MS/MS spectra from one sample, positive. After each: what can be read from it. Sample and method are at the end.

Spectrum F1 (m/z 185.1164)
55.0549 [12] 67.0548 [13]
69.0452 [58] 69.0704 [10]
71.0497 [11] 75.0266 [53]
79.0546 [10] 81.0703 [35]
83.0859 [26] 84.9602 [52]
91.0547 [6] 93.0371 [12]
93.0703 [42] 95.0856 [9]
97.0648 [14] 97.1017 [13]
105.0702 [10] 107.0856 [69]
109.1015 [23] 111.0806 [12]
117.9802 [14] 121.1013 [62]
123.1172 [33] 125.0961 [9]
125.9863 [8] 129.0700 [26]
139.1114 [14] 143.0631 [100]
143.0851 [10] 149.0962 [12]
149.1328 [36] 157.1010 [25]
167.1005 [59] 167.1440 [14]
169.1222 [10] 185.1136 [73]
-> Neutral losses: 2 H2O to 149.0962, CH2O2 to 139.1114, CH2O2 + H2O to 121.1013. Low-mass fragments fit 169.1222 C10H17O2+, 125.0961 C8H13O+, 123.1172 C9H15+, 121.1013 C9H13+, 111.0806 C7H11O+, 109.1015 C8H13+, 107.0856 C8H11+, 97.1017 C7H13+, 97.0648 C6H9O+, 95.0856 C7H11+, 93.0703 C7H9+, 83.0859 C6H11+, 81.0703 C6H9+, 79.0546 C6H7+, 71.0497 C4H7O+, 69.0704 C5H9+, 67.0548 C5H7+, 55.0549 C4H7+. Retention time: 8.7 min.

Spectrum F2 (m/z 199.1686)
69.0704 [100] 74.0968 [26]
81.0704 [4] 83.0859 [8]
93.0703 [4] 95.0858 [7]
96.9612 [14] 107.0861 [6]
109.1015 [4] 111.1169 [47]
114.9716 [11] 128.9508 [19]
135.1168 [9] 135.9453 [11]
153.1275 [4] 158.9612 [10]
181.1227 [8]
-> C12H23O2+; most likely C12H22O2 as [M+H]+. No structure assigned. Retention time: 8.6 min.
Fragment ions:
  69.0704 C5H9+ loss of C7H14O2
  81.0704 C6H9+ loss of C6H14O2
  83.0859 C6H11+ loss of C6H12O2
  93.0703 C7H9+ loss of C5H14O2
  95.0858 C7H11+ loss of C5H12O2
  107.0861 C8H11+ loss of C4H12O2
  109.1015 C8H13+ loss of C4H10O2
  111.1169 C8H15+ loss of C4H8O2
  135.1168 C10H15+ loss of C2H8O2
  153.1275 C10H17O+ loss of C2H6O

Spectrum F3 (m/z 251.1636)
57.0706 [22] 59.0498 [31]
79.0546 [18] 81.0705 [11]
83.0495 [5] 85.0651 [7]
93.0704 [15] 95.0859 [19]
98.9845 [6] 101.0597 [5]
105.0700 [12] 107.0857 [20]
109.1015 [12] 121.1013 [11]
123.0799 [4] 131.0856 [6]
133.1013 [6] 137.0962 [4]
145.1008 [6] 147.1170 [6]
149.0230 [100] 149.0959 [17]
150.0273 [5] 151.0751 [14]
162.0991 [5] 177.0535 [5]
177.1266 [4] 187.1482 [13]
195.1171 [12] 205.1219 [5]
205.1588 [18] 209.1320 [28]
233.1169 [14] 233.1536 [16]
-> C15H23O3+; most likely C15H22O3 as [M+H]+. No structure assigned. Retention time: 8.7 min.
Fragment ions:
  57.0706 C4H9+ loss of C11H14O3
  59.0498 C3H7O+ loss of C12H16O2
  79.0546 C6H7+ loss of C9H16O3
  81.0705 C6H9+ loss of C9H14O3
  83.0495 C5H7O+ loss of C10H16O2
  85.0651 C5H9O+ loss of C10H14O2
  93.0704 C7H9+ loss of C8H14O3
  95.0859 C7H11+ loss of C8H12O3
  101.0597 C5H9O2+ loss of C10H14O
  105.0700 C8H9+ loss of C7H14O3
  107.0857 C8H11+ loss of C7H12O3
  109.1015 C8H13+ loss of C7H10O3
  121.1013 C9H13+ loss of C6H10O3
  123.0799 C8H11O+ loss of C7H12O2
  131.0856 C10H11+ loss of C5H12O3
  133.1013 C10H13+ loss of C5H10O3
  137.0962 C9H13O+ loss of C6H10O2
  145.1008 C11H13+ loss of C4H10O3
  147.1170 C11H15+ loss of C4H8O3
  149.0959 C10H13O+ loss of C5H10O2
  151.0751 C9H11O2+ loss of C6H12O
  177.1266 C12H17O+ loss of C3H6O2
  187.1482 C14H19+ loss of CH2O2 + H2O
  205.1219 C13H17O2+ loss of C2H6O
  205.1588 C14H21O+ loss of CH2O2
  233.1536 C15H21O2+ loss of H2O

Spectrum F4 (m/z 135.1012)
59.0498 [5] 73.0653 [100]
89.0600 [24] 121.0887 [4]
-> Likely 2-(2-Ethoxyethoxy)ethanol, CCOCCOCCO (C6H14O3, [M+H]+). Class: Organooxygen compounds. Retention time: 8.7 min.
Ranked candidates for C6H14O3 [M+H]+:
  0.80 2-(2-Ethoxyethoxy)ethanol, CCOCCOCCO
  0.20 other
Fragment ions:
  59.0498 C3H7O+ loss of C3H8O2
  73.0653 C4H9O+ loss of C2H6O2
  89.0600 C4H9O2+ loss of C2H6O

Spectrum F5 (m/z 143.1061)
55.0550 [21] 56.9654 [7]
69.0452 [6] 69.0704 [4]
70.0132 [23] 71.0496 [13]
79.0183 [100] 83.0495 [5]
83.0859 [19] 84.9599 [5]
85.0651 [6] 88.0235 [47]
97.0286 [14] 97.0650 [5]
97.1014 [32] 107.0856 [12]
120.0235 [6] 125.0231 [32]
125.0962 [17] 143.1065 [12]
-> C8H15O2+; most likely C8H14O2 as [M+H]+. No structure assigned. Some main peaks are unassigned, so the spectrum may be mixed. Retention time: 8.8 min.

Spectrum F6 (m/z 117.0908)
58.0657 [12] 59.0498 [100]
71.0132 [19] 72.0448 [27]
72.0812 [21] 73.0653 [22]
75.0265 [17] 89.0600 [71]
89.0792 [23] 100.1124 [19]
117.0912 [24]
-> Best ion formula, uncertain: C6H13O2+. Retention time: 8.6 min.
Fragment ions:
  59.0498 C3H7O+ loss of C3H6O
  73.0653 C4H9O+ loss of C2H4O
  89.0600 C4H9O2+ loss of C2H4
  117.0912 precursor

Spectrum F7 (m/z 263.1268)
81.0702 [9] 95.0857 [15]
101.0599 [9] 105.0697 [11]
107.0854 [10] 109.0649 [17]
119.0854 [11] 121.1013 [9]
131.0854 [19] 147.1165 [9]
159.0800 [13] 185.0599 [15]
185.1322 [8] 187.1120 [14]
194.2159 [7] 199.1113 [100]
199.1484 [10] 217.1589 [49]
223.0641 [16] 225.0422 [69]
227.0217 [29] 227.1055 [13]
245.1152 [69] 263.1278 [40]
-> C15H19O4+; most likely C15H18O4 as [M+H]+. No structure assigned. Retention time: 8.8 min.

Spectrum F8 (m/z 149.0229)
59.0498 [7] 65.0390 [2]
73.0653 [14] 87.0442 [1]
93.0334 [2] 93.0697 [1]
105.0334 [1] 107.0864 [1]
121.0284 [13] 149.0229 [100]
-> The ion is C8H5O3+. Retention time: 8.7 min.

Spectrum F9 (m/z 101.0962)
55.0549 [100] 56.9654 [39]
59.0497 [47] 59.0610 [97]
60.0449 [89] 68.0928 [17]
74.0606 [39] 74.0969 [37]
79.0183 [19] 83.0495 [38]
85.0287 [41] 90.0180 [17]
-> C6H13O+; most likely C6H12O as [M+H]+. No structure assigned. Retention time: 8.7 min.

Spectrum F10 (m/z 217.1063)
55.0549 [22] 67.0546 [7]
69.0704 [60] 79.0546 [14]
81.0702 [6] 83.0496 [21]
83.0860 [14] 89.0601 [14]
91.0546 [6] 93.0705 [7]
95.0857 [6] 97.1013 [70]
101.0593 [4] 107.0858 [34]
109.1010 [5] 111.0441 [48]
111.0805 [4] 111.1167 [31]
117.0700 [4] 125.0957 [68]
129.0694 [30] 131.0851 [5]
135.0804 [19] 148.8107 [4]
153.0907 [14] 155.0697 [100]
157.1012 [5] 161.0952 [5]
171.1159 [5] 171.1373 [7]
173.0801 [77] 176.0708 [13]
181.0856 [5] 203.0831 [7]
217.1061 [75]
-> C10H17O5+; most likely C10H16O5 as [M+H]+. No structure assigned. Retention time: 8.7 min.
Ranked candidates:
  0.12 Lactone G (AA-DEG), O=C1CCCCC(=O)OCCOCCO1 as [M+H]+
  0.05 bis(2-hydroxyethyl) hexanedioate, O=C(CCCCC(=O)OCCO)OCCO as [M+H-H2O]+
  0.04 6-[2-(2-hydroxyethoxy)ethoxy]-6-oxohexanoic acid, O=C(O)CCCCC(=O)OCCOCCO as [M+H-H2O]+
  0.79 other
Fragment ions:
  55.0549 C4H7+ loss of C6H10O5
  67.0546 C5H7+ loss of C5H10O5
  69.0704 C5H9+ loss of C5H8O5
  79.0546 C6H7+ loss of C4H10O5
  81.0702 C6H9+ loss of C4H8O5
  83.0496 C5H7O+ loss of C5H10O4
  83.0860 C6H11+ loss of C4H6O5
  89.0601 C4H9O2+ loss of C6H8O3
  91.0546 C7H7+ loss of C3H10O5
  93.0705 C7H9+ loss of C3H8O5
  95.0857 C7H11+ loss of C3H6O5
  97.1013 C7H13+ loss of C3H4O5
  101.0593 C5H9O2+ loss of C5H8O3
  107.0858 C8H11+ loss of C2H6O5
  109.1010 C8H13+ loss of C2H4O5
  111.0441 C6H7O2+ loss of C4H10O3
  111.0805 C7H11O+ loss of C3H6O4
  111.1167 C8H15+ loss of C2H2O5
  117.0700 C9H9+ loss of CH8O5
  125.0957 C8H13O+ loss of C2H4O4
  135.0804 C9H11O+ loss of CH6O4
  153.0907 C9H13O2+ loss of CH2O2 + H2O
  155.0697 C8H11O3+ loss of C2H6O2
  173.0801 C8H13O4+ loss of C2H4O
  181.0856 C10H13O3+ loss of 2 H2O
  217.1061 precursor

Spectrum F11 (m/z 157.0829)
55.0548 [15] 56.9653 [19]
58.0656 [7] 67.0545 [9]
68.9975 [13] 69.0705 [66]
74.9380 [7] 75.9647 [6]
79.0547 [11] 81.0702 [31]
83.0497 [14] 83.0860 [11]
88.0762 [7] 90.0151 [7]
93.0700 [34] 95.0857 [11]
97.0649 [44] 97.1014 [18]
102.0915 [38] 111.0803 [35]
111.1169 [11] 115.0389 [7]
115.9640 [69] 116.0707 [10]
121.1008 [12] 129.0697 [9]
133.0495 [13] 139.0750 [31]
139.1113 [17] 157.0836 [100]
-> The ion is C6H14NaO3+. Another ion of the same compound would help confirm this. Retention time: 8.6 min.

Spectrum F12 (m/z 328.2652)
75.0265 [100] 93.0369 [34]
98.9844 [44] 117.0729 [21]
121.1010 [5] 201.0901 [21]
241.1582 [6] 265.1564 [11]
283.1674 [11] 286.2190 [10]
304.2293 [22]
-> Neutral losses: C3H6 to 286.2190. Low-mass fragments fit 121.1010 C9H13+. Retention time: 8.7 min.

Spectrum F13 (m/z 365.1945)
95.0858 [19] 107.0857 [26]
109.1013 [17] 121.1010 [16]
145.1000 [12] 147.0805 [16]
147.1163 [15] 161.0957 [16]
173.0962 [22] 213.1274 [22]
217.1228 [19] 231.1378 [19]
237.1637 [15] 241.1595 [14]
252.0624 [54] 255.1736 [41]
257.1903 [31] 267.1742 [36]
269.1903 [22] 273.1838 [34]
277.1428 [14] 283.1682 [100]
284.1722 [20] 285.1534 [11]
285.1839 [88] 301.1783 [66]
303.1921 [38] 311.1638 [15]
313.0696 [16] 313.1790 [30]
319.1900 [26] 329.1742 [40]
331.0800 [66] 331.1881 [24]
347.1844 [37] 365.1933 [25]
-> C20H29O6+; most likely C20H28O6 as [M+H]+. No structure assigned. Retention time: 8.6 min.
Fragment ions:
  95.0858 C7H11+
  107.0857 C8H11+
  109.1013 C8H13+
  121.1010 C9H13+
  147.0805 C10H11O+
  147.1163 C11H15+
  161.0957 C11H13O+
  173.0962 C12H13O+ loss of C8H16O5
  213.1274 C15H17O+ loss of C5H12O5
  217.1228 C14H17O2+ loss of C6H12O4
  231.1378 C15H19O2+ loss of C5H10O4
  237.1637 C18H21+ loss of C2H8O6
  241.1595 C17H21O+ loss of C3H8O5
  252.0624 C12H12O6+•
  255.1736 C18H23O+ loss of C2H6O5
  257.1903 C18H25O+ loss of C2H4O5
  267.1742 C19H23O+ loss of CH6O5
  269.1903 C19H25O+ loss of CH4O5
  273.1838 C18H25O2+ loss of C2H4O4
  277.1428 C16H21O4+ loss of C4H8O2
  283.1682 C19H23O2+ loss of CH6O4
  285.1839 C19H25O2+ loss of CH4O4
  301.1783 C19H25O3+ loss of CH2O2 + H2O
  311.1638 C20H23O3+ loss of 3 H2O
  319.1900 C19H27O4+ loss of CH2O2
  329.1742 C20H25O4+ loss of 2 H2O
  347.1844 C20H27O5+ loss of H2O
  365.1933 precursor

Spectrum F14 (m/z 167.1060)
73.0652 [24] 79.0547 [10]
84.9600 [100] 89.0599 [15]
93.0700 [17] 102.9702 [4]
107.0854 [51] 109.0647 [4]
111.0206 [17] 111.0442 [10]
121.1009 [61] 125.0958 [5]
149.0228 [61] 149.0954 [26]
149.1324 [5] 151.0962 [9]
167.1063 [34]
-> C10H15O2+; most likely C10H14O2 as [M+H]+. No structure assigned. Retention time: 8.8 min.
Ranked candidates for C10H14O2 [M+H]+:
  0.18 C=C(C)C1CC(=O)C2(C)OC2C1
  0.11 Nepetalactone, CC1=COC(=O)C2C(C)CCC12
  0.07 Wine lactone, CC1=CC2OC(=O)C(C)C2CC1
  0.64 other
Fragment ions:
  73.0652 C4H9O+ loss of C6H6O
  79.0547 C6H7+ loss of C4H8O2
  93.0700 C7H9+ loss of C3H6O2
  107.0854 C8H11+ loss of C2H4O2
  109.0647 C7H9O+ loss of C3H6O
  111.0442 C6H7O2+ loss of C4H8
  121.1009 C9H13+ loss of CH2O2
  125.0958 C8H13O+ loss of C2H2O
  149.0954 C10H13O+ loss of H2O
  167.1063 precursor

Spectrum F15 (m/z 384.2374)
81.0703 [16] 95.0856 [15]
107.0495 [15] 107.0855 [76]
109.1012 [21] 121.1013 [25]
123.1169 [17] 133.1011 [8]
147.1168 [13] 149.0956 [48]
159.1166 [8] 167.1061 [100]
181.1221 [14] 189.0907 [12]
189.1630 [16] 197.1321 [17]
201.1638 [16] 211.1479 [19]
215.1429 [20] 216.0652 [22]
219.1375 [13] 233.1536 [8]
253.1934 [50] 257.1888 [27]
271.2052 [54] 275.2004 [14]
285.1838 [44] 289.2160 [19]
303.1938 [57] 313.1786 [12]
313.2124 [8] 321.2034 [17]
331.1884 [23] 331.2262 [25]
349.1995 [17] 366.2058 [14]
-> C20H34NO6+; most likely C20H30O6 as [M+NH4]+. No structure assigned. Retention time: 8.8 min.
Fragment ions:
  81.0703 C6H9+
  95.0856 C7H11+
  107.0495 C7H7O+
  107.0855 C8H11+
  109.1012 C8H13+
  121.1013 C9H13+
  123.1169 C9H15+
  133.1011 C10H13+
  147.1168 C11H15+
  149.0956 C10H13O+
  159.1166 C12H15+
  167.1061 C10H15O2+
  181.1221 C11H17O2+
  189.0907 C12H13O2+ loss of C8H21NO4
  189.1630 C14H21+ loss of C6H13NO6
  197.1321 C15H17+ loss of C5H17NO6
  201.1638 C15H21+ loss of C5H13NO6
  211.1479 C16H19+ loss of C4H15NO6
  219.1375 C14H19O2+ loss of C6H15NO4
  233.1536 C15H21O2+ loss of C5H13NO4
  257.1888 C18H25O+ loss of C2H9NO5
  271.2052 C19H27O+ loss of CH7NO5
  275.2004 C18H27O2+ loss of C2H7NO4
  285.1838 C19H25O2+ loss of CH9NO4
  289.2160 C19H29O2+ loss of CH5NO4
  313.1786 C20H25O3+ loss of H9NO3
  349.1995 C20H29O5+ loss of H2O + NH3

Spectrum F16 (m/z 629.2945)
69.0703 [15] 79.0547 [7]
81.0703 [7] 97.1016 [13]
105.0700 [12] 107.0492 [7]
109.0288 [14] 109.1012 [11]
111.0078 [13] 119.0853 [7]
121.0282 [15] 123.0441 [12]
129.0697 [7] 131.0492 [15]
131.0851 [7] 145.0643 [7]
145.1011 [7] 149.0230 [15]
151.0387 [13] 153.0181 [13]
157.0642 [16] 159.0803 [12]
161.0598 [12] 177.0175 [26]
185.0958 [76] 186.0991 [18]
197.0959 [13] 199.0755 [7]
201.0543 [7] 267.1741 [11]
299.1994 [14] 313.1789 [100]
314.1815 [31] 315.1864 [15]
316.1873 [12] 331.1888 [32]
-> Low-mass fragments fit 145.1011 C11H13+, 131.0851 C10H11+, 129.0697 C10H9+, 123.0441 C7H7O2+, 119.0853 C9H11+, 111.0078 C5H3O3+, 109.1012 C8H13+, 109.0288 C6H5O2+, 107.0492 C7H7O+, 105.0700 C8H9+, 97.1016 C7H13+, 81.0703 C6H9+, 79.0547 C6H7+, 69.0703 C5H9+. Retention time: 8.7 min.

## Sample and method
The study covers: Bacteria, Fungi
Mass spectrometer: Q Exactive Plus
Study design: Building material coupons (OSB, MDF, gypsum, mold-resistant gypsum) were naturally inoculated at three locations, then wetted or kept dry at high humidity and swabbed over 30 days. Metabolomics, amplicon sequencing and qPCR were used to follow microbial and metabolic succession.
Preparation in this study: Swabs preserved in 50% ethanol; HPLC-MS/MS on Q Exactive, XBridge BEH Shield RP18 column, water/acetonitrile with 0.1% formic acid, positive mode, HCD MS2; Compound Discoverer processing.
Material: building material coupon swab
Setting: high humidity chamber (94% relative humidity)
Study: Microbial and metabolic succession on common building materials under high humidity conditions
